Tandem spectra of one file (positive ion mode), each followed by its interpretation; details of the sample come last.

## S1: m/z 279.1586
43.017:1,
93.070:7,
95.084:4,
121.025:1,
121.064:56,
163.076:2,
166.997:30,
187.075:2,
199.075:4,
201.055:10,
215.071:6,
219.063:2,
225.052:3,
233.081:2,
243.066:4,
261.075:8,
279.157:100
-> Tentative composition C16H23O4+. This scan alone may not settle the call. Confidence 0.64. tR 277 s.
Annotated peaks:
93.070: C7H9+ (loss of C9H14O4)
95.084: C7H11+ (loss of C9H12O4)
121.064: C8H9O+ (loss of C8H14O3)
199.075: C13H11O2+ (loss of C3H12O2)
279.157: C16H23O4+ precursor
Ranked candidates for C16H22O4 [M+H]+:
Octyl hydrogen phthalate, CCCCCCCCOC(=O)c1ccccc1C(=O)O 0.10
something else 0.90

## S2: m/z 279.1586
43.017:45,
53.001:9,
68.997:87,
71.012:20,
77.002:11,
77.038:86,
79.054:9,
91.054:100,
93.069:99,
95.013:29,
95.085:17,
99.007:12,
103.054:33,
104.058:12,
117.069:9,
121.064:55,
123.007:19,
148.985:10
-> Low-mass fragments fit 117.069 C9H9+, 103.054 C8H7+, 95.085 C7H11+, 95.013 C5H3O2+, 77.038 C6H5+, 71.012 C3H3O2+, 43.017 C2H3O+. Tentative formulas, best first: C16H23O4+ (89% of fragment height). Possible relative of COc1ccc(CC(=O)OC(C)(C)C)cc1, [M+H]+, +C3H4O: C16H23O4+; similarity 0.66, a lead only. tR 277 s.

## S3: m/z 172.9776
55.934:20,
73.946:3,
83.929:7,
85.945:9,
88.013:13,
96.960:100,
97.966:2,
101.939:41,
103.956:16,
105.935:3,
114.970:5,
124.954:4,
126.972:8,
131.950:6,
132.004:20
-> Likely inorganic or metal-containing ion. Confidence 0.80. tR 277 s.

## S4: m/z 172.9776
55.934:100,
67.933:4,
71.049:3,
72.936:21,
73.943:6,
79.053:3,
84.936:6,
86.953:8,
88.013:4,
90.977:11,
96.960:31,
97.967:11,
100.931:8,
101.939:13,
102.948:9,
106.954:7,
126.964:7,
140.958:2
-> Likely inorganic or metal-containing ion. Confidence 0.80. tR 277 s.

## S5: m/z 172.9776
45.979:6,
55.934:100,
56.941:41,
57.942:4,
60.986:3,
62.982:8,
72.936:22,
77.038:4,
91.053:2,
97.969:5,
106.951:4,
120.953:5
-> Likely inorganic or metal-containing ion. Confidence 0.80. tR 278 s.

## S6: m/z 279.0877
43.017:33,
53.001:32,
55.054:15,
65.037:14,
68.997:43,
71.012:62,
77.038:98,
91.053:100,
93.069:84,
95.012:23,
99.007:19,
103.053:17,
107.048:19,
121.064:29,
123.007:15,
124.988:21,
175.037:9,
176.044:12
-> Ion C14H15O6+, likely [M+H]+ of C14H14O6; structure open. Confidence 0.76. tR 278 s.
Annotated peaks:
43.017: C2H3O+
53.001: C3HO+
55.054: C4H7+
65.037: C5H5+
68.997: C3HO2+
71.012: C3H3O2+
77.038: C6H5+
91.053: C7H7+ (loss of C7H8O6)
93.069: C7H9+ (loss of C7H6O6)
95.012: C5H3O2+ (loss of C9H12O4)
99.007: C4H3O3+ (loss of C10H12O3)
103.053: C8H7+ (loss of C6H8O6)
107.048: C7H7O+ (loss of C7H8O5)
121.064: C8H9O+ (loss of C6H6O5)
175.037: C10H7O3+ (loss of C4H8O3)

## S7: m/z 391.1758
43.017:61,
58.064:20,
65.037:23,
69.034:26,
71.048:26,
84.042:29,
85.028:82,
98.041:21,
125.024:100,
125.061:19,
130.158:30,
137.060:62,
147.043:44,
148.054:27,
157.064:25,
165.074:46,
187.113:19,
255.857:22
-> Ion C21H27O7+, likely [M+H]+ of C21H26O7; structure open. This scan alone may not settle the call. Confidence 0.88. tR 279 s.
Annotated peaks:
43.017: C2H3O+
65.037: C5H5+
69.034: C4H5O+
71.048: C4H7O+
85.028: C4H5O2+
125.024: C6H5O3+
125.061: C7H9O2+
137.060: C8H9O2+
147.043: C9H7O2+
157.064: C11H9O+
165.074: C6H13O5+
187.113: C13H15O+
Ranked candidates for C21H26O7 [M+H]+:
Cc1c(O)cc(=O)oc1C=CC=CC=CC1OC2OC(C)C(C)(O)C2(C)C1O (in silico) 0.09
COc1cc(C=CC=CC=CC2OC3OC(C)C(C)(O)C3(C)C2O)oc(=O)c1 (in silico) 0.09
something else 0.82

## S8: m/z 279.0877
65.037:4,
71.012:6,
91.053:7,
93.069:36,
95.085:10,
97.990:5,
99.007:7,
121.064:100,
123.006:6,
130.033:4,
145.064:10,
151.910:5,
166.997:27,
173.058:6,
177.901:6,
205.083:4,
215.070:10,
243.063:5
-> Ion C14H15O6+, likely [M+H]+ of C14H14O6; structure open. Confidence 0.80. tR 279 s.
Annotated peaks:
71.012: C3H3O2+
91.053: C7H7+ (loss of C7H8O6)
93.069: C7H9+ (loss of C7H6O6)
95.085: C7H11+ (loss of C7H4O6)
99.007: C4H3O3+ (loss of C10H12O3)
121.064: C8H9O+ (loss of C6H6O5)
145.064: C10H9O+ (loss of C4H6O5)
173.058: C11H9O2+ (loss of C3H6O4)
215.070: C13H11O3+ (loss of CH2O2 + H2O)
243.063: C14H11O4+ (loss of 2 H2O)

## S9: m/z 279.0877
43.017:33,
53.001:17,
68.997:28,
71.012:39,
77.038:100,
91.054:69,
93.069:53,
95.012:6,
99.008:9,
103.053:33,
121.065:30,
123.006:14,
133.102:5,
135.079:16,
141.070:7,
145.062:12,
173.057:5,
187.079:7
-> Ion C14H15O6+, likely [M+H]+ of C14H14O6; structure open. Confidence 0.77. tR 280 s.
Annotated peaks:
43.017: C2H3O+
53.001: C3HO+
68.997: C3HO2+
71.012: C3H3O2+
77.038: C6H5+
91.054: C7H7+ (loss of C7H8O6)
93.069: C7H9+ (loss of C7H6O6)
95.012: C5H3O2+ (loss of C9H12O4)
99.008: C4H3O3+ (loss of C10H12O3)
103.053: C8H7+ (loss of C6H8O6)
121.065: C8H9O+ (loss of C6H6O5)
135.079: C9H11O+ (loss of C5H4O5)
141.070: C11H9+ (loss of C3H6O6)

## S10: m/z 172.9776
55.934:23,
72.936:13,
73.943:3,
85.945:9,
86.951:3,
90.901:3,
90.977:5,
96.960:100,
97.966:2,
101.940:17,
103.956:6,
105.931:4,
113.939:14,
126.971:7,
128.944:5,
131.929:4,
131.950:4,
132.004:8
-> Likely inorganic or metal-containing ion. Confidence 0.80. tR 281 s.

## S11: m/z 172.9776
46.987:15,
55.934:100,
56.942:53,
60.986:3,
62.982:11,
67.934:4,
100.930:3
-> Likely inorganic or metal-containing ion. Confidence 0.80. tR 281 s.

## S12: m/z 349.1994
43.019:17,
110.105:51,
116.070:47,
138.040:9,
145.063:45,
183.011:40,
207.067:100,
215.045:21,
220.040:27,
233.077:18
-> Low-mass fragments fit 116.070 C5H10NO2+, 43.019 C2H3O+. tR 281 s.

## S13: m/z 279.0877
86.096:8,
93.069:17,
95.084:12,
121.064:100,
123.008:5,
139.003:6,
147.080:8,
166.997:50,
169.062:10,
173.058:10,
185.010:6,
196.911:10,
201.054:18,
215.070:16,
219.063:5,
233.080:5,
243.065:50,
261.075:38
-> Ion C14H15O6+, likely [M+H]+ of C14H14O6; structure open. Confidence 0.88. tR 282 s.
Annotated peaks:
93.069: C7H9+ (loss of C7H6O6)
95.084: C7H11+ (loss of C7H4O6)
121.064: C8H9O+ (loss of C6H6O5)
147.080: C10H11O+ (loss of C4H4O5)
173.058: C11H9O2+ (loss of C3H6O4)
201.054: C12H9O3+ (loss of C2H6O3)
215.070: C13H11O3+ (loss of CH2O2 + H2O)
219.063: C12H11O4+ (loss of C2H4O2)
233.080: C13H13O4+ (loss of CH2O2)
243.065: C14H11O4+ (loss of 2 H2O)
261.075: C14H13O5+ (loss of H2O)
Ranked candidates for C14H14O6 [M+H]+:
CC=CC=CC=CC(O)=C1C(=O)OC(CC(=O)O)C1=O (in silico) 0.12
something else 0.88

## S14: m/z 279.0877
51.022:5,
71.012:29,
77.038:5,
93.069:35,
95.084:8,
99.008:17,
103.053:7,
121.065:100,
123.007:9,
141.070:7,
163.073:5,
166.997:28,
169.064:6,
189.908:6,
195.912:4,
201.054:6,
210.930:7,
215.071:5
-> Ion C14H15O6+, likely [M+H]+ of C14H14O6; structure open. Confidence 0.81. tR 282 s.
Annotated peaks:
51.022: C4H3+
71.012: C3H3O2+
77.038: C6H5+
93.069: C7H9+ (loss of C7H6O6)
95.084: C7H11+ (loss of C7H4O6)
99.008: C4H3O3+ (loss of C10H12O3)
103.053: C8H7+ (loss of C6H8O6)
121.065: C8H9O+ (loss of C6H6O5)
141.070: C11H9+ (loss of C3H6O6)
169.064: C12H9O+ (loss of C2H6O5)
201.054: C12H9O3+ (loss of C2H6O3)
215.071: C13H11O3+ (loss of CH2O2 + H2O)

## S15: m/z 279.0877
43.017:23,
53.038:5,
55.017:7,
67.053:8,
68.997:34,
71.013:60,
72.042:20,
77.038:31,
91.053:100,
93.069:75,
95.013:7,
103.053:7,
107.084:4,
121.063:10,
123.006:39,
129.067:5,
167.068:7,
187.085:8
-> Ion C14H15O6+, likely [M+H]+ of C14H14O6; structure open. Confidence 0.75. tR 282 s.
Annotated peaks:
43.017: C2H3O+
53.038: C4H5+
55.017: C3H3O+
67.053: C5H7+
68.997: C3HO2+
71.013: C3H3O2+
77.038: C6H5+
91.053: C7H7+ (loss of C7H8O6)
93.069: C7H9+ (loss of C7H6O6)
95.013: C5H3O2+ (loss of C9H12O4)
103.053: C8H7+ (loss of C6H8O6)
107.084: C8H11+ (loss of C6H4O6)
121.063: C8H9O+ (loss of C6H6O5)
167.068: C9H11O3+ (loss of C5H4O3)

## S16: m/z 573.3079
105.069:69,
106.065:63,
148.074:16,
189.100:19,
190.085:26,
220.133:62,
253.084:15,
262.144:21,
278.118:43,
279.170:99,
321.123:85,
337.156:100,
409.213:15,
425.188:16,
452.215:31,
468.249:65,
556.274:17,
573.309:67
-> Precursor loses NH3 to 556.274. tR 282 s.

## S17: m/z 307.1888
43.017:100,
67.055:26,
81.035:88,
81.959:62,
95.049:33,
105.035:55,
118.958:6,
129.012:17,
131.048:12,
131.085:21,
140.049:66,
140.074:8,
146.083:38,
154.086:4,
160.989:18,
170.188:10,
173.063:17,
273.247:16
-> Low-mass fragments fit 67.055 C5H7+, 43.017 C2H3O+. tR 283 s.

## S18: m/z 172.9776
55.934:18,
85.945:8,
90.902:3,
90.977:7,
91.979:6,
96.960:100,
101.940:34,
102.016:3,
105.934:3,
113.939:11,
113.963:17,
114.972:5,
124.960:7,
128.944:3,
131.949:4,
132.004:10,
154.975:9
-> Likely inorganic or metal-containing ion. Confidence 0.80. tR 283 s.

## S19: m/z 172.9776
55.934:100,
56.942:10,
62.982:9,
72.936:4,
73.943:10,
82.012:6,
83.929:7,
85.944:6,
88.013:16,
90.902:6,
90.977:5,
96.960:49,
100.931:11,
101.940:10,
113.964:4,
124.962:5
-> Likely inorganic or metal-containing ion. Confidence 0.80. tR 283 s.

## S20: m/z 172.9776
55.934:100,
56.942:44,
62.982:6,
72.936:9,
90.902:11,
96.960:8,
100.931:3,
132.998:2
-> Likely inorganic or metal-containing ion. Confidence 0.80. tR 283 s.

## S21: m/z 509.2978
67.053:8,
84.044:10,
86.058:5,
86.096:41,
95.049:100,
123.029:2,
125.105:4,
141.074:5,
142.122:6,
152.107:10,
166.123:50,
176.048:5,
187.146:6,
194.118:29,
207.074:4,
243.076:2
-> Tentative composition C25H41N4O7+. Confidence 0.76. tR 286 s.
Annotated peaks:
67.053: C5H7+
84.044: C4H6NO+
86.096: C5H12N+
95.049: C6H7O+
142.122: C8H16NO+
152.107: C9H14NO+
166.123: C10H16NO+
187.146: C14H19+
194.118: C11H16NO2+

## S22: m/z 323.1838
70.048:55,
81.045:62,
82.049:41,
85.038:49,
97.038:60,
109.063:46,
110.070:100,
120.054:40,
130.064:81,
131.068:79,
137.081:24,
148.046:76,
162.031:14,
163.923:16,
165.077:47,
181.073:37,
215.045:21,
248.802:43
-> The ion is C16H28NaO5+. Another ion of the same compound would help confirm this. Some main peaks are unassigned, so the spectrum may be mixed. tR 287 s.

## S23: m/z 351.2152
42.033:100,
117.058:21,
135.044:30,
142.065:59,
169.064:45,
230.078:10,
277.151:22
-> Low-mass fragments fit 142.065 C10H8N+, 42.033 C2H4N+. tR 288 s.

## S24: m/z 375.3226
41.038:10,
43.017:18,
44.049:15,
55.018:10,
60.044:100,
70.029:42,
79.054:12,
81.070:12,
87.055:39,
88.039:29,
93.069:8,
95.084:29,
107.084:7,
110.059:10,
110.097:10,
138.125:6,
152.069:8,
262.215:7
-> Ion C20H43N2O4+, likely [M+H]+ of C20H42N2O4; structure open. Confidence 0.89. tR 289 s.
Annotated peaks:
41.038: C3H5+
43.017: C2H3O+
44.049: C2H6N+
55.018: C3H3O+
60.044: C2H6NO+
70.029: C3H4NO+
79.054: C6H7+
81.070: C6H9+
87.055: C3H7N2O+
88.039: C3H6NO2+
93.069: C7H9+
95.084: C7H11+
107.084: C8H11+
110.059: C6H8NO+
110.097: C7H12N+
152.069: C8H10NO2+
262.215: C17H28NO+ (loss of C3H15NO3)

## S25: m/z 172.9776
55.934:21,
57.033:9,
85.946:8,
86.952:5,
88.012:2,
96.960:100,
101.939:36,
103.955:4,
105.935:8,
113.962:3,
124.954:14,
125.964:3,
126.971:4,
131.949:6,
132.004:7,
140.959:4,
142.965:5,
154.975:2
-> Likely inorganic or metal-containing ion. Confidence 0.80. tR 289 s.

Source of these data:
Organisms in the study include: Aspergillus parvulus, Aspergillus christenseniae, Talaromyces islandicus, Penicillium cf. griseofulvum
MS platform: 6545 Q-TOF LC/MS
Study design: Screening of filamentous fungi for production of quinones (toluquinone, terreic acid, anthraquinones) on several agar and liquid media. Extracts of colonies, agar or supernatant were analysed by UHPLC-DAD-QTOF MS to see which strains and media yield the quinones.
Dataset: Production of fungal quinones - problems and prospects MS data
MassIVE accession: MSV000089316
